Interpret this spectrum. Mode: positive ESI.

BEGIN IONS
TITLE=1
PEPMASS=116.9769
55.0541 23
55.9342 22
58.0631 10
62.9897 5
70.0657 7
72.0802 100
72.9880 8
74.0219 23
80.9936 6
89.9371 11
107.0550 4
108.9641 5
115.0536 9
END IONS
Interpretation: Likely inorganic or metal-containing ion. This scan alone may not settle the call. Estimated probability 0.78. Elutes at 1686 s.

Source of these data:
Organism: Pseudomonas aeruginosa
Acquired on: timsTOF Pro
Run details: extract: methanol; strain: isolate MHH16563; method: reversed-phase C18 LC-MS, ESI positive, timsTOF Pro; time: grown to OD600 about 2; medium: LB medium; material: bacterial cell pellet
Project: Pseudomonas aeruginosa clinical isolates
